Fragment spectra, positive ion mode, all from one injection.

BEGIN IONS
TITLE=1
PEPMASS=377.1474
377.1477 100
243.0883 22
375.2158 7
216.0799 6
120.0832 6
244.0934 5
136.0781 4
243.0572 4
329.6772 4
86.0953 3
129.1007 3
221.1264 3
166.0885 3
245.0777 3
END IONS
Tentatively Riboflavin, Cc1cc2nc3c(=O)[nH]c(=O)nc-3n(CC(O)C(O)C(O)CO)c2cc1C (C17H20N4O6, [M+H]+). Retention time: 1.8 min.

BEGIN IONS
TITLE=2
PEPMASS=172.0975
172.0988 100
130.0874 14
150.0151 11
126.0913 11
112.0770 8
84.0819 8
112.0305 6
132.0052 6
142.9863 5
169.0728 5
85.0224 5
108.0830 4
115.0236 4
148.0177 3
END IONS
C8H14NO3+; most likely C8H13NO3 as [M+H]+. No structure assigned. Retention time: 1.8 min.

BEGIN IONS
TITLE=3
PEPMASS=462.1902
308.0905 100 C10H18N3O6S+
179.0500 49
76.0219 27 C2H6NS+
309.0938 23
162.0241 21 C8H6N2S+•
444.1841 15 C19H30N3O7S+
460.2699 13
233.0621 12 C16H9O2+
138.1038 12 C7H12N3+
455.7328 11
86.0955 10
120.0830 10
212.1085 10
310.0827 9
END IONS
Tentative composition C19H32N3O8S+. A better scan would help confirm this. Retention time: 1.9 min.

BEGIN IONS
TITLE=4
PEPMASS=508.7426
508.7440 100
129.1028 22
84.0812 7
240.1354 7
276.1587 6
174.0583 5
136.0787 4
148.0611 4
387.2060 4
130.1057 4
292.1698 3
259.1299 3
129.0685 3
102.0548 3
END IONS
Fragments with one fitting formula: 102.0548 C4H8NO2+, 84.0812 C5H10N+. Commonly read as 84.0812 (lysine or pipecolate immonium), though other structures fit. Retention time: 1.9 min.

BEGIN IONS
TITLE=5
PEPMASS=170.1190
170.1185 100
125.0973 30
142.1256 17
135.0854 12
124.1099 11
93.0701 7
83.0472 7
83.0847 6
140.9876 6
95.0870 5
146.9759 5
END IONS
The ion is C9H16NO2+. A better scan would help confirm this. Retention time: 1.9 min.

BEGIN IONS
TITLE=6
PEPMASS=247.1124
247.1120 100 precursor
144.0848 24 C7H14NS+
144.1018 20 C7H14NO2+
130.0529 16 C8H6N2+•
230.0812 7
101.0422 7 C5H9S+
157.0882 7
228.1129 7
96.0819 6 C6H10N+
211.0068 6
151.0372 6
158.1313 6
85.0093 6
86.0979 6 C5H12N+
END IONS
Tentative composition C10H19N2O3S+. A better scan would help confirm this. Retention time: 1.9 min.

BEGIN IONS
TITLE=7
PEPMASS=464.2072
308.0915 100 C10H18N3O6S+
179.0505 32
139.1132 26 C9H15O+
162.0228 16 C5H8NO3S+
76.0205 15
86.0973 11 C5H12N+
446.1938 10
309.1009 7 C12H21O7S+
447.2057 6
310.0899 6
306.0734 5
454.7453 5
233.0557 5 C11H9N2O4+
462.2549 5
END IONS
[M+H]+ of C19H33N3O8S; probably 4-hydroxynonenal glutathione, CCCCCC(O)C(CC=O)SCC(NC(=O)CCC(N)C(=O)O)C(=O)NCC(=O)O or a near isomer. Class: Carboxylic acids and derivatives. Retention time: 2.0 min.
Chance of each structure for C19H33N3O8S [M+H]+: GSHNA, CCCCCC1OC(O)CC1SCC(NC(=O)CCC(N)C(=O)O)C(=O)NCC(=O)O: 30%; 4-hydroxynonenal glutathione, CCCCCC(O)C(CC=O)SCC(NC(=O)CCC(N)C(=O)O)C(=O)NCC(=O)O: 24%; other: 46%

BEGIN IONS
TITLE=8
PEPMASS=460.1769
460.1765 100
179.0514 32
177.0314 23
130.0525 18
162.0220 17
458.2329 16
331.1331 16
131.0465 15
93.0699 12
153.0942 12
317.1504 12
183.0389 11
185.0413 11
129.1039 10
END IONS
Neutral losses: C5H7NO3 to 331.1331. Fragments with one fitting formula: 129.1039 C6H13N2O+, 93.0699 C7H9+. Retention time: 2.0 min.

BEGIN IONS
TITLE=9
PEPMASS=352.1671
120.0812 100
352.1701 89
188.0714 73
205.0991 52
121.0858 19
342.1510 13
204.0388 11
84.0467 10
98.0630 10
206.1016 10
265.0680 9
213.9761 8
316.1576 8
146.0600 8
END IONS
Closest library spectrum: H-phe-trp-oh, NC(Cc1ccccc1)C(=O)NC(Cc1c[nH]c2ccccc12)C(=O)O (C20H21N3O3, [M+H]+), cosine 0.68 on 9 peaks; too weak to name it. Ranked ion formulas (unconfirmed): C17H23FN3O4+ 0.73. The first would be C17H22FN3O4 as [M+H]+. Assuming C17H23FN3O4+: peaks explained: 146.0600 C9H8NO+, 120.0812 C8H10N+. Retention time: 2.0 min.

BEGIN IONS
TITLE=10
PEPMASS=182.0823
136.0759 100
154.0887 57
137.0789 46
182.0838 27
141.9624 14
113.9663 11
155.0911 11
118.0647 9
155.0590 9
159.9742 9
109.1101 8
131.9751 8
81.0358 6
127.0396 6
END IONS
The ion is C9H12NO3+. A better scan would help confirm this. Retention time: 2.0 min.

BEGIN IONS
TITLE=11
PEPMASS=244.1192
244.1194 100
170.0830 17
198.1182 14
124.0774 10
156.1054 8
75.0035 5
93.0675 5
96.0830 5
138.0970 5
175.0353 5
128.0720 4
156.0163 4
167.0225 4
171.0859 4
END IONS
Tentative composition C11H18NO5+. Retention time: 2.0 min.

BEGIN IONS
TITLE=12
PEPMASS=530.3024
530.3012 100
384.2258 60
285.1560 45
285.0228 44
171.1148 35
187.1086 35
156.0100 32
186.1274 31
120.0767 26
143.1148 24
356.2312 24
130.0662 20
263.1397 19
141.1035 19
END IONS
Fragments with one fitting formula: 141.1035 C7H13N2O+, 130.0662 C9H8N+. Commonly read as 130.0662 (indole methylene), though other structures fit. Retention time: 2.0 min.

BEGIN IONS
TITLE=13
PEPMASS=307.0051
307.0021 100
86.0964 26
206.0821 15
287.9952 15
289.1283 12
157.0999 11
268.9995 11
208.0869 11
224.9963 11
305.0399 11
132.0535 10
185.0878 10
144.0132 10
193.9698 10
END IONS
The ion is C10H9ClN4NaO2S+. This ion alone may not settle the call. Retention time: 2.1 min.

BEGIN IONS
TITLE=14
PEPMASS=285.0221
156.0121 100 C6H6NO2S+
285.0213 95 precursor
108.0460 23 C6H6NO+
92.0505 11 C6H6N+
157.0139 10
130.0178 8 C4H5ClN3+
120.0546 4
186.1033 4
151.1071 3
264.0056 3
END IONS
Tentatively Sulfachloropyridazine, Nc1ccc(S(=O)(=O)Nc2ccc(Cl)nn2)cc1 (C10H9ClN4O2S, [M+H]+). Class: Benzene and substituted derivatives. Retention time: 2.1 min.
Chance of each structure for C10H9ClN4O2S [M+H]+: Sulfachloropyridazine, Nc1ccc(S(=O)(=O)Nc2ccc(Cl)nn2)cc1: 63%; Sulfaclozine, Nc1ccc(S(=O)(=O)Nc2cncc(Cl)n2)cc1: 4%; other: 33%

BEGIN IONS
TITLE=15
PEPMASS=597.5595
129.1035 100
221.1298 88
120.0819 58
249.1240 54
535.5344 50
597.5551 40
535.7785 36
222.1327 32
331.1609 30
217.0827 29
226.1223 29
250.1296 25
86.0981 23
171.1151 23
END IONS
Ranked ion formulas (unconfirmed): C36H73N2O4+ 0.19. Fragments with one fitting formula: 129.1035 C6H13N2O+, 120.0819 C8H10N+. Commonly read as 120.0819 (phenylalanine immonium), though other structures fit. Retention time: 2.1 min.

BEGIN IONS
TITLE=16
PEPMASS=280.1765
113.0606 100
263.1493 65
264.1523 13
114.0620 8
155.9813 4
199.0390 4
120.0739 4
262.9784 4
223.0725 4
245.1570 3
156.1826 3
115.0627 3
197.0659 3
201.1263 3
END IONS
Ranked ion formulas (unconfirmed): C12H26NO6+ 0.78. Assuming C12H26NO6+: fragments: 263.1493 C12H23O6+, 113.0606 C6H9O2+. Neutral losses: NH3 to 263.1493. Retention time: 2.1 min.

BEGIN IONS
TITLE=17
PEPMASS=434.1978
434.1983 100 precursor
287.1425 58 C13H23N2O3S+
202.1295 58
305.1572 54
359.1623 43
179.0453 40 C8H7N2O3+
159.0902 33
432.1715 23
432.2376 19
120.0534 18
431.9643 17
129.0588 16 C9H7N+•
269.0716 15 C9H17O7S+
406.2910 13
END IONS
C18H32N3O7S+; most likely C18H31N3O7S as [M+H]+. No structure assigned. A better scan would help confirm this. Retention time: 2.1 min.
Chance of each structure for C18H31N3O7S [M+H]+: CCCCCC(=O)CCSCC(NC(=O)CCC(N)C(=O)O)C(=O)NCC(=O)O (in silico): 14%; other: 86%

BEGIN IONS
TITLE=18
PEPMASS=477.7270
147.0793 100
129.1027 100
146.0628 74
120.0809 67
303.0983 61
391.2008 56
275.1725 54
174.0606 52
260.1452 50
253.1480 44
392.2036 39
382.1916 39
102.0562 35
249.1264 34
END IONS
Fragments with one fitting formula: 120.0809 C8H10N+, 102.0562 C4H8NO2+. Commonly read as 120.0809 (phenylalanine immonium), though other structures fit. Retention time: 2.2 min.

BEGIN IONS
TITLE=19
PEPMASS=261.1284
261.1275 100 precursor
158.1019 33
244.1011 11 C11H18NO3S+
100.1115 7 C6H14N+
132.0108 6 C4H6NO2S+
116.0172 4 C4H6NOS+
141.0747 3 C8H13S+
130.0520 3 C8H6N2+•
162.0228 3 C5H8NO3S+
83.0856 3 C6H11+
144.0092 2
245.1047 2
145.0622 2 C5H9N2O3+
116.0535 2 C5H10NS+
END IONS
Tentative composition C11H21N2O3S+. Retention time: 2.2 min.

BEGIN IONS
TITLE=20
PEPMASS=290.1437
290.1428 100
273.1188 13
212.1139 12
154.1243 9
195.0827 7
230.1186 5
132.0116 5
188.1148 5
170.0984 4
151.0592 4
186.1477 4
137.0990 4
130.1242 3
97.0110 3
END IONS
Tentative composition C13H24NO4S+. A better scan would help confirm this. Retention time: 2.2 min.

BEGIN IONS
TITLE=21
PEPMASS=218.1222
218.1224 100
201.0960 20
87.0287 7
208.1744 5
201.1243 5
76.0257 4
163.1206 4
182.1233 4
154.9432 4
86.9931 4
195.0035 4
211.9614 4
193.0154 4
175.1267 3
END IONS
Neutral losses: NH3 to 201.0960. Retention time: 2.2 min.

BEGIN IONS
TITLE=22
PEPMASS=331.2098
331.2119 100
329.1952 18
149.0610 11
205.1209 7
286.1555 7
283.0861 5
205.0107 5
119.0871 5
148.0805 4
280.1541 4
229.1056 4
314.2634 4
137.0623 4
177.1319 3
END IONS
Fragments with one fitting formula: 119.0871 C9H11+. Retention time: 2.2 min.

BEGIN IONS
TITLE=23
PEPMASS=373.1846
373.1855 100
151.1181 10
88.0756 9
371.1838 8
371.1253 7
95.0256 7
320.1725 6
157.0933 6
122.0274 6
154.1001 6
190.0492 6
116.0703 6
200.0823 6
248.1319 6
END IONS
Fragments with one fitting formula: 116.0703 C5H10NO2+, 88.0756 C4H10NO+. Retention time: 2.3 min.

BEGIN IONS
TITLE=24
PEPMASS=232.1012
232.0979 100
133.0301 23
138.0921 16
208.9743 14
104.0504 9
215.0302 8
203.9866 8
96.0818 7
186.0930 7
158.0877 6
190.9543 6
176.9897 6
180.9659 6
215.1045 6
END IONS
Fragments with one fitting formula: 96.0818 C6H10N+. Retention time: 2.3 min.

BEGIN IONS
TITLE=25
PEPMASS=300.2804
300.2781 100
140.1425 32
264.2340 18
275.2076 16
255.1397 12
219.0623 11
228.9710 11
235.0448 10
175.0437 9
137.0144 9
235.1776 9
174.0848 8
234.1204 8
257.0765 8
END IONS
No annotation. Retention time: 2.3 min.

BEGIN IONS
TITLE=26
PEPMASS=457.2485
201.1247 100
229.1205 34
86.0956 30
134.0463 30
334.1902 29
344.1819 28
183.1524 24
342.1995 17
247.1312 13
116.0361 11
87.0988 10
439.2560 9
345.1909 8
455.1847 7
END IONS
Fragments with one fitting formula: 86.0956 C5H12N+. Commonly read as 86.0956 (leucine or isoleucine immonium), though other structures fit. Retention time: 2.3 min.

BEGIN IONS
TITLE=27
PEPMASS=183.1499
156.1401 100 C9H18NO+
183.1509 69 precursor
159.9723 12
161.0994 10
85.0633 7
141.9589 6
157.1034 5
178.0167 5
81.0694 4 C6H9+
110.0590 4
139.0501 4
131.9692 3
129.9724 3
141.8943 3
END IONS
C10H19N2O+; most likely C10H18N2O as [M+H]+. No structure assigned. A better scan would help confirm this. Retention time: 2.3 min.

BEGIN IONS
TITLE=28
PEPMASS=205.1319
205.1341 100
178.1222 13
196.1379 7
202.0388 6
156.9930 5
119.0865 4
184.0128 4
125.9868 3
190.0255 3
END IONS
Neutral losses: HCN to 178.1222. Retention time: 2.3 min.

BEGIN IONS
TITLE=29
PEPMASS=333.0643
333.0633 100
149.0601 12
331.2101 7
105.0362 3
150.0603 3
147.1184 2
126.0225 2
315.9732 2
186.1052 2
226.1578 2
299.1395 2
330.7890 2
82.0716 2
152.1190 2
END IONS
The ion is C12H14N4NaO4S+. This ion alone may not settle the call. Retention time: 2.3 min.

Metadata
Species: Mus musculus
Acquired on: maXis
Study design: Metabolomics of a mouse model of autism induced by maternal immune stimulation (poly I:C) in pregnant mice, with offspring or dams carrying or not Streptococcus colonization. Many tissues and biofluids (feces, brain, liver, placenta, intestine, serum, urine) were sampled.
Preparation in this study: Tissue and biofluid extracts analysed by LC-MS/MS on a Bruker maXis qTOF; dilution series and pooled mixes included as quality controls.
Treatment: poly I:C, no Streptococcus
Material: brain
Title: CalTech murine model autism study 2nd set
